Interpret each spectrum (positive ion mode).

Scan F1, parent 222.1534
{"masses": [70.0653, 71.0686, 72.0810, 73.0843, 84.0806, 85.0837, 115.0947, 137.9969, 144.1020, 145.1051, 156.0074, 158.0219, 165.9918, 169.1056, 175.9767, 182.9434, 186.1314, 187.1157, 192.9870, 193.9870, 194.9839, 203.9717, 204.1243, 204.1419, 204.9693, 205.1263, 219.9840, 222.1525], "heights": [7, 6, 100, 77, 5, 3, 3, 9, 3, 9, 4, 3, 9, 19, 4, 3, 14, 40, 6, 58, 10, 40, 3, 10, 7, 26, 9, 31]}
Ion formula C9H21N2O4+; adduct and structure open. The selected precursor is its M+1 isotope peak. RT 14 s.

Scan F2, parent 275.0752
{"masses": [70.0654, 72.0811, 84.0445, 84.0809, 86.0964, 110.0713, 112.0757, 129.1021, 130.0861, 142.1229, 159.0278, 197.0918, 247.1309, 275.0776], "heights": [11, 2, 3, 8, 2, 2, 12, 2, 2, 2, 100, 1, 1, 3], "label": ["C4H8N+", "", "", "C5H10N+", "", "", "C6H10NO+", "", "", "", "C5H4N4NaO+", "", "", "C10H12N4NaO4+ precursor"]}
[M+Na]+ of C10H12N4O4; best candidate, uncertain: Deoxyinosine, O=c1[nH]cnc2c1ncn2C1CC(O)C(CO)O1. (p = 0.59). RT 26 s.
Structure candidates for C10H12N4O4 [M+Na]+, most likely first: Deoxyinosine, O=c1[nH]cnc2c1ncn2C1CC(O)C(CO)O1, p=0.59; other, p=0.41

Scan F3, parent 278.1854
{"masses": [70.0655, 72.0808, 84.0808, 86.0965, 110.0710, 114.0910, 116.0704, 128.0696, 130.0857, 136.0750, 148.1113, 149.1066, 149.1167, 165.1017, 233.1649, 234.1947, 261.1590, 278.1860], "heights": [9, 4, 19, 5, 2, 3, 5, 2, 5, 6, 4, 7, 3, 5, 36, 4, 3, 100], "label": ["C4H8N+", "C4H10N+", "C5H10N+", "C5H12N+", "C5H8N3+", "C6H12NO+", "C5H10NO2+", "C6H10NO2+", "C6H12NO2+", "C8H10NO+", "C10H14N+", "C9H13N2+", "", "C9H13N2O+", "C14H21N2O+ (loss of CH3NO)", "", "C15H21N2O2+ (loss of NH3)", "C15H24N3O2+ precursor"]}
Ion C15H24N3O2+, likely [M+H]+ of C15H23N3O2; structure open. (p = 0.77). RT 33 s.

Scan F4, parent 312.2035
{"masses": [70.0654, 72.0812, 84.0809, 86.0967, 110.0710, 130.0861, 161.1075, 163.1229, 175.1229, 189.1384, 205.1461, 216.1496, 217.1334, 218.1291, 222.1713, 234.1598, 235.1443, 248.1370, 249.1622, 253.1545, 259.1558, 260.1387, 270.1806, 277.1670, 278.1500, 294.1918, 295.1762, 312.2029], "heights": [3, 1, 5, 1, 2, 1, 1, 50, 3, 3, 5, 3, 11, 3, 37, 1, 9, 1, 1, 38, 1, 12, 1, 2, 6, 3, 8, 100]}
Losses from the precursor: NH3 to 295.1762. Tentative formulas, best first: C14H26N5O3+ (score 0.84, explains 86%). If right, neutral C14H25N5O3, [M+H]+. Under C14H26N5O3+: peaks explained: 295.1762 C14H23N4O3+, 294.1918 C14H24N5O2+, 253.1545 C13H21N2O3+, 235.1443 C13H19N2O2+, 222.1713 C11H20N5+, 218.1291 C12H16N3O+, 217.1334 C13H17N2O+, 216.1496 C13H18N3+, 189.1384 C12H17N2+, 175.1229 C11H15N2+, 163.1229 C10H15N2+, 110.0710 C5H8N3+, 84.0809 C5H10N+, 70.0654 C4H8N+. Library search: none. RT 34 s.

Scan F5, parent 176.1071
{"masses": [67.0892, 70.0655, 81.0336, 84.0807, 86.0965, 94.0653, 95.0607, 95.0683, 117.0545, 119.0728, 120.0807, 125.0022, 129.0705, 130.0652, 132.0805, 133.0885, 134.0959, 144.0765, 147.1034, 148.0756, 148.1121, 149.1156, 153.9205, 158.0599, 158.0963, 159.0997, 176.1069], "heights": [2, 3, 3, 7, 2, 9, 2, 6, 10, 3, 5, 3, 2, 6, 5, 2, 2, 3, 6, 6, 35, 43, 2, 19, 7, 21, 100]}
Ion C11H14NO+, likely [M+H]+ of C11H13NO; structure open. RT 38 s.

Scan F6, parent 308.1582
{"masses": [66.0806, 70.0655, 72.0812, 84.0809, 86.0964, 110.0706, 123.0529, 161.1078, 165.0633, 166.0843, 196.1064, 216.2677, 308.1580], "heights": [2, 9, 4, 14, 8, 3, 8, 3, 17, 13, 3, 3, 100], "label": ["", "C4H8N+", "C4H10N+", "C5H10N+", "C5H12N+", "C5H8N3+", "C4H8N2NaO+", "C10H13N2+", "C6H10N2NaO2+", "C7H13NNaO2+", "C7H15N3NaO2+", "", "C13H23N3NaO4+ precursor"]}
Ion formula probably C13H23N3NaO4+. (p = 0.51). RT 39 s.

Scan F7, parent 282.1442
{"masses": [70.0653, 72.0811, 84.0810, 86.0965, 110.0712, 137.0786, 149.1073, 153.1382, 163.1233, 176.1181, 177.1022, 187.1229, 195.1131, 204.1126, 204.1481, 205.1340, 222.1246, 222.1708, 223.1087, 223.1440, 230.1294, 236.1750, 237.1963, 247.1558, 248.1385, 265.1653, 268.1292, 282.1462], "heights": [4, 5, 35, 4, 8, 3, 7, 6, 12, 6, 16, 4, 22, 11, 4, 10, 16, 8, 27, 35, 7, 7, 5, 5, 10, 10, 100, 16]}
Low-mass fragments fit 163.1233 C10H15N2+, 153.1382 C9H17N2+, 149.1073 C9H13N2+, 110.0712 C5H8N3+, 84.0810 C5H10N+. No confident formula. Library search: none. RT 41 s.

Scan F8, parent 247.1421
{"masses": [54.0434, 56.0499, 61.9699, 70.0654, 72.0813, 84.0808, 86.0965, 90.9882, 104.0529, 112.0869, 116.0704, 124.0871, 158.8526, 215.0884, 247.1424], "heights": [3, 7, 2, 100, 5, 6, 10, 3, 14, 63, 11, 10, 3, 12, 33], "label": ["", "C3H6N+", "", "C4H8N+", "C4H10N+", "C5H10N+", "C5H12N+", "", "", "", "C5H10NO2+", "", "", "", "C12H20N2NaO2+ precursor"]}
Ion formula probably C12H20N2NaO2+. Another ion of the same compound would help confirm this. (p = 0.80). RT 42 s.

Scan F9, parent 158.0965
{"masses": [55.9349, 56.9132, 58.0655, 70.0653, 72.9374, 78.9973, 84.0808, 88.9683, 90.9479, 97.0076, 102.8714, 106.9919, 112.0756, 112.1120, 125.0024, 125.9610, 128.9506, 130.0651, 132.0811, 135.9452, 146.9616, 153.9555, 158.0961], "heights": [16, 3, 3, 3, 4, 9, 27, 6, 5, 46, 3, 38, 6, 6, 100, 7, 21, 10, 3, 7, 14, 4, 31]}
Ion formula C11H12N+; adduct and structure open. Another ion of the same compound would help confirm this. Some main peaks are unassigned, so the spectrum may be mixed. RT 44 s.

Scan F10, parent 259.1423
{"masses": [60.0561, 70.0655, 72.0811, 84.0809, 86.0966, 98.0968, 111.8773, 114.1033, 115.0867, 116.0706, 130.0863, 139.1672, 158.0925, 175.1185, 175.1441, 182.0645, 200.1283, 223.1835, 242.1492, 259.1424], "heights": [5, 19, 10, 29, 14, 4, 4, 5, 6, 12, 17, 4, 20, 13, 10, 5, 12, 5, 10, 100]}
Low-mass fragments fit 130.0863 C6H12NO2+, 116.0706 C5H10NO2+, 115.0867 C5H11N2O+, 98.0968 C6H12N+, 86.0966 C5H12N+, 84.0809 C5H10N+, 72.0811 C4H10N+, 70.0655 C4H8N+. No confident formula. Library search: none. RT 44 s.

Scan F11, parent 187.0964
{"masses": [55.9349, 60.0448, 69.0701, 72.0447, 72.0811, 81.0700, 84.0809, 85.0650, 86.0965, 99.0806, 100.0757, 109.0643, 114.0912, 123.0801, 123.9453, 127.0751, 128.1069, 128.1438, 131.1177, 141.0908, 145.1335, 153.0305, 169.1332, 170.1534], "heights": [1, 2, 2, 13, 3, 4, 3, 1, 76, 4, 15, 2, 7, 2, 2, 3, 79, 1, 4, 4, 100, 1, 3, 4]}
Low-mass fragments fit 114.0912 C6H12NO+. No confident formula. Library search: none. RT 47 s.

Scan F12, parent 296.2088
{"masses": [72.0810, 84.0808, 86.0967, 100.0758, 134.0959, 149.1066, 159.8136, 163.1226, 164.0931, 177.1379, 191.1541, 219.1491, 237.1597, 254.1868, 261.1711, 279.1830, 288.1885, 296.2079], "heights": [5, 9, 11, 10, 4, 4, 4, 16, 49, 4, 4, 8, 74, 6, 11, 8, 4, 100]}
Losses from the precursor: NH3 to 279.1830, H2O + NH3 to 261.1711. Tentative formulas, best first: C14H26N5O2+ (score 0.63, explains 80%). If right, neutral C14H25N5O2, [M+H]+. Under C14H26N5O2+: assigned ions: 261.1711 C14H21N4O+, 254.1868 C13H24N3O2+, 237.1597 C13H21N2O2+, 219.1491 C13H19N2O+, 191.1541 C12H19N2+, 177.1379 C11H17N2+, 164.0931 C7H10N5+, 163.1226 C10H15N2+, 149.1066 C9H13N2+, 134.0959 C9H12N+, 100.0758 C5H10NO+, 86.0967 C5H12N+, 84.0808 C5H10N+, 72.0810 C4H10N+. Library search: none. RT 63 s.

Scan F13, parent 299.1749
{"masses": [52.0668, 70.0655, 84.0809, 86.0962, 110.0715, 130.0862, 170.0964, 230.7759, 254.1529, 281.1358, 299.1754], "heights": [7, 11, 100, 23, 9, 36, 85, 9, 21, 15, 50], "label": ["", "C4H8N+", "C5H10N+", "C5H12N+", "", "C6H12NO2+", "C12H12N+", "", "C17H20NO+ (loss of CH3NO)", "", "C18H23N2O2+ precursor"]}
Ion formula probably C18H23N2O2+. (p = 0.83). RT 69 s.

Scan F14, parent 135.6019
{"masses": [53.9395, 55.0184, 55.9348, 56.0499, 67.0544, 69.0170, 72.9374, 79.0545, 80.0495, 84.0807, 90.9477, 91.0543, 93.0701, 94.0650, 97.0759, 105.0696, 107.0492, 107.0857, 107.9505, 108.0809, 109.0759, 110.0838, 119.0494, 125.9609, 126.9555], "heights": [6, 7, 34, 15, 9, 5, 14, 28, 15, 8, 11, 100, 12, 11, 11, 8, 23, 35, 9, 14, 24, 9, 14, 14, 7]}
No confident formula. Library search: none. RT 76 s.

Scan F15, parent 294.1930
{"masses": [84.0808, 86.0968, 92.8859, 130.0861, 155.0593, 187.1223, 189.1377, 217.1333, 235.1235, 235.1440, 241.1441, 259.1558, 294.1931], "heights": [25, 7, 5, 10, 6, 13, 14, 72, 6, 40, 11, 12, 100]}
Losses from the precursor: H2O + NH3 to 259.1558. Low-mass fragments fit 130.0861 C6H12NO2+, 86.0968 C5H12N+, 84.0808 C5H10N+. No confident formula. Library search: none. RT 89 s.

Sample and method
Source given for the study: environmental samples
Mass spectrometer: Q Exactive
Method: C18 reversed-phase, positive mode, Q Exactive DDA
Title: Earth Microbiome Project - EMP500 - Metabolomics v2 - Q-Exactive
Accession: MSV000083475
